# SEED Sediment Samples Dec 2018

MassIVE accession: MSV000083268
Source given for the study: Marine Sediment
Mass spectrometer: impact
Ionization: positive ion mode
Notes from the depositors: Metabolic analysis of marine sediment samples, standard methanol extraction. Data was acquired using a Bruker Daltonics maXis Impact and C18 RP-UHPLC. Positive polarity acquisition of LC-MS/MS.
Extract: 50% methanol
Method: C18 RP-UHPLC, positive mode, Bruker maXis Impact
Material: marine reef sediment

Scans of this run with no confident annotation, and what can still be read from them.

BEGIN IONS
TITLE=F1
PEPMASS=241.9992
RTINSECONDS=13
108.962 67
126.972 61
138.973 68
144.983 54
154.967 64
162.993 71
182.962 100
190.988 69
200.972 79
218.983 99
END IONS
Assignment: Reads as inorganic or metal-containing ion. (p = 0.80)

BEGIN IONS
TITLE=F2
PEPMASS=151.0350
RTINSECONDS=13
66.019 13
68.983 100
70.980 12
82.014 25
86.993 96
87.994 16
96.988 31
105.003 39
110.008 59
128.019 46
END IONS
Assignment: Probably not a sample metabolite as such: magnesium adduct ion, MgC5H7N2O2+. (p = 0.53)

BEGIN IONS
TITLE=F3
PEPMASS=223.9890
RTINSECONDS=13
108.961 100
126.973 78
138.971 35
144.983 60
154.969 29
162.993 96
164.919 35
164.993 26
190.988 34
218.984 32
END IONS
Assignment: Reads as inorganic or metal-containing ion. (p = 0.80)

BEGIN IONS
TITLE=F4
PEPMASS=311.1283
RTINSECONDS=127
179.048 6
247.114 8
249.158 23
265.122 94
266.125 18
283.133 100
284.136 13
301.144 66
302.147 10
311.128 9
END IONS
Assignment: Ion formula probably C19H19O4+. (p = 0.88).
Annotated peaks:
179.048 = C13H7O+
265.122 = C18H17O2+ loss of CH2O2
283.133 = C18H19O3+ loss of CO
311.128 = precursor

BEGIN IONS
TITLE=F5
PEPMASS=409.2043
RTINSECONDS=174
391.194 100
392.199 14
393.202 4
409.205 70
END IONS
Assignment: Ion formula probably C23H29N4OS+. This scan alone may not settle the call. (p = 0.65).
Annotated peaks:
391.194 = C23H27N4S+ loss of H2O
409.205 = precursor

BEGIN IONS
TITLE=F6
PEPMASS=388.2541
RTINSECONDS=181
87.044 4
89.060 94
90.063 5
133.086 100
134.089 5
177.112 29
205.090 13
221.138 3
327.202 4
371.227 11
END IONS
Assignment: [M+NH4]+ of C16H34O9, probably Octaethylene glycol, OCCOCCOCCOCCOCCOCCOCCOCCO. Likely class: Organooxygen compounds. (p = 0.87).
Annotated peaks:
89.060 = C4H9O2+
133.086 = C6H13O3+
177.112 = C8H17O4+
371.227 = C16H35O9+ loss of NH3
Chance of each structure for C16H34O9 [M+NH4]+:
Octaethylene glycol, OCCOCCOCCOCCOCCOCCOCCOCCO: 87%
something else: 13%

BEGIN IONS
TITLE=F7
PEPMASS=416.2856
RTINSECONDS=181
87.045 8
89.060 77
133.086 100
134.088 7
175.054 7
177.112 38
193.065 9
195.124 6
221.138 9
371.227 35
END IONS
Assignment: Likely formula C18H38O9 ([M+NH4]+, ion C18H42NO9+). Likely class: Organooxygen compounds. (p = 0.83).
Annotated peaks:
87.045 = C4H7O2+
89.060 = C4H9O2+
133.086 = C6H13O3+
177.112 = C8H17O4+
221.138 = C10H21O5+
371.227 = C16H35O9+ loss of C2H7N
Chance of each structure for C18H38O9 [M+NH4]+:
3,6,9,12,15,18,21,24-octaoxahexacosan-1-ol, CCOCCOCCOCCOCCOCCOCCOCCOCCO: 41%
something else: 59%

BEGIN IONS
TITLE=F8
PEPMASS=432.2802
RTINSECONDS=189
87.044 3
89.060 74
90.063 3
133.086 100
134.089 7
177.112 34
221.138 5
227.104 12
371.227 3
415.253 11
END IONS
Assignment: [M+NH4]+ of C18H38O10, probably Nonaethylene glycol, OCCOCCOCCOCCOCCOCCOCCOCCOCCO. Likely class: Organooxygen compounds. (p = 0.87).
Annotated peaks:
89.060 = C4H9O2+
133.086 = C6H13O3+
177.112 = C8H17O4+
221.138 = C10H21O5+
415.253 = C18H39O10+ loss of NH3
Chance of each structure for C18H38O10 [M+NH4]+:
Nonaethylene glycol, OCCOCCOCCOCCOCCOCCOCCOCCOCCO: 87%
something else: 13%

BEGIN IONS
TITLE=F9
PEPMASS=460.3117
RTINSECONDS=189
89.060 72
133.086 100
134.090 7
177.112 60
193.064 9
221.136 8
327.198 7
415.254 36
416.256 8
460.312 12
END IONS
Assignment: [M+NH4]+ of C20H42O10; best candidate, uncertain: PEG-10EO, CCOCCOCCOCCOCCOCCOCCOCCOCCOCCO. Likely class: Organooxygen compounds. (p = 0.54).
Annotated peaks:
89.060 = C4H9O2+
133.086 = C6H13O3+
177.112 = C8H17O4+
415.254 = C18H39O10+ loss of C2H7N
460.312 = precursor
Chance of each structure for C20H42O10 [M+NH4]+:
PEG-10EO, CCOCCOCCOCCOCCOCCOCCOCCOCCOCCO: 54%
something else: 46%

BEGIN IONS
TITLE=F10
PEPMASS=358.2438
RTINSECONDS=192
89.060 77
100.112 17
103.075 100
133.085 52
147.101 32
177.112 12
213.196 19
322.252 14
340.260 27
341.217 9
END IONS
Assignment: [M+NH4]+ of C15H32O8; best candidate, uncertain: COCCOCCOCCOCCOCCOCCOCCO. Likely class: Organooxygen compounds. (p = 0.62).
Annotated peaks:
89.060 = C4H9O2+
103.075 = C5H11O2+
133.085 = C6H13O3+
147.101 = C7H15O3+
177.112 = C8H17O4+
341.217 = C15H33O8+ loss of NH3
Chance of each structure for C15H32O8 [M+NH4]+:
COCCOCCOCCOCCOCCOCCOCCO: 62%
something else: 38%

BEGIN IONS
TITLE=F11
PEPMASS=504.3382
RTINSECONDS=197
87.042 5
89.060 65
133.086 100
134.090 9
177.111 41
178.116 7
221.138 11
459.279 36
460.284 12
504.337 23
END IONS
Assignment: [M+NH4]+ of C22H46O11; best candidate, uncertain: CCOCCOCCOCCOCCOCCOCCOCCOCCOCCOCCO. Likely class: Organooxygen compounds. (p = 0.62).
Annotated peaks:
89.060 = C4H9O2+
133.086 = C6H13O3+
177.111 = C8H17O4+
221.138 = C10H21O5+
459.279 = C20H43O11+ loss of C2H7N
504.337 = precursor
Chance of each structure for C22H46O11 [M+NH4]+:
CCOCCOCCOCCOCCOCCOCCOCCOCCOCCOCCO: 62%
OCCOCCOCCOCCOCCCCOCCOCCOCCOCCOCCO: 3%
something else: 35%

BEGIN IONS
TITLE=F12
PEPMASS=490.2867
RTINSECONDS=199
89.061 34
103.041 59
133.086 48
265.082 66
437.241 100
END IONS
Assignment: Composition C20H44NO12+; not identified further. This scan alone may not settle the call.

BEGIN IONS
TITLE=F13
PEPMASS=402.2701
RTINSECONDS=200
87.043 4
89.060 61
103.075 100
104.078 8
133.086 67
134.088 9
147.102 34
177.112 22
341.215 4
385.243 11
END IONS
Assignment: [M+NH4]+ of C17H36O9, probably COCCOCCOCCOCCOCCOCCOCCOCCO. Likely class: Organooxygen compounds. (p = 0.77).
Annotated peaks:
89.060 = C4H9O2+
103.075 = C5H11O2+
133.086 = C6H13O3+
147.102 = C7H15O3+
177.112 = C8H17O4+
385.243 = C17H37O9+ loss of NH3
Chance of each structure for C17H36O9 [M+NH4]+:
COCCOCCOCCOCCOCCOCCOCCOCCO: 77%
something else: 23%

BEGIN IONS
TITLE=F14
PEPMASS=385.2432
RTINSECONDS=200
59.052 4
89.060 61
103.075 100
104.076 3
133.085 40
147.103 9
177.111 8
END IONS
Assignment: [M+H]+ of C17H36O9; best candidate, uncertain: COCCOCCOCCOCCOCCOCCOCCOCCO. Likely class: Organooxygen compounds. (p = 0.67).
Annotated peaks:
89.060 = C4H9O2+
103.075 = C5H11O2+
133.085 = C6H13O3+
Chance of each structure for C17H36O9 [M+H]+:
COCCOCCOCCOCCOCCOCCOCCOCCO: 67%
something else: 33%

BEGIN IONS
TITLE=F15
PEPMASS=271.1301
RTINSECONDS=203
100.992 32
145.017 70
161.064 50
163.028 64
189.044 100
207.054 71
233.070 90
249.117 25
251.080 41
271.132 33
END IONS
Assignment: Probably not a sample metabolite as such: calcium adduct ion, CaC9H24N2O3Na+. (p = 0.55)
